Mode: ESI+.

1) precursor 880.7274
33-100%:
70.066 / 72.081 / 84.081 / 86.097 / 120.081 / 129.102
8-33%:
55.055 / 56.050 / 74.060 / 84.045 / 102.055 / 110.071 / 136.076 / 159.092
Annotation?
By mass alone: 159.092 C10H11N2+, 136.076 C8H10NO+, 129.102 C6H13N2O+, 120.081 C8H10N+, 110.071 C5H8N3+, 102.055 C4H8NO2+, 86.097 C5H12N+, 84.081 C5H10N+, 84.045 C4H6NO+, 74.060 C3H8NO+, 72.081 C4H10N+, 70.066 C4H8N+, 56.050 C3H6N+, 55.055 C4H7+. Formula: undetermined. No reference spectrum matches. RT 330 s.

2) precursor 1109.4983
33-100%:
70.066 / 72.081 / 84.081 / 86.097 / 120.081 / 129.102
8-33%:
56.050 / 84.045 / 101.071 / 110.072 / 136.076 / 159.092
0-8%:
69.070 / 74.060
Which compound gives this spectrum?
By mass alone: 159.092 C10H11N2+, 136.076 C8H10NO+, 129.102 C6H13N2O+, 120.081 C8H10N+, 110.072 C5H8N3+, 101.071 C4H9N2O+, 86.097 C5H12N+, 84.081 C5H10N+, 84.045 C4H6NO+, 74.060 C3H8NO+, 72.081 C4H10N+, 70.066 C4H8N+, 69.070 C5H9+, 56.050 C3H6N+. Formula: undetermined. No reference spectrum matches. RT 323 s.

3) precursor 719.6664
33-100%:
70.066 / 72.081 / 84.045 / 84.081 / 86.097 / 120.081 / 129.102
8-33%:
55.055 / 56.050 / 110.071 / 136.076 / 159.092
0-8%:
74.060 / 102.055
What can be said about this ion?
Tentative formulas, best first: C45H87N2O4+ 0.51. Assuming C45H87N2O4+: peaks explained: 159.092 C10H11N2+, 136.076 C8H10NO+, 129.102 C6H13N2O+, 120.081 C8H10N+, 102.055 C4H8NO2+, 86.097 C5H12N+, 84.081 C5H10N+, 84.045 C4H6NO+, 74.060 C3H8NO+, 72.081 C4H10N+, 70.066 C4H8N+, 56.050 C3H6N+, 55.055 C4H7+. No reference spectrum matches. RT 321 s.
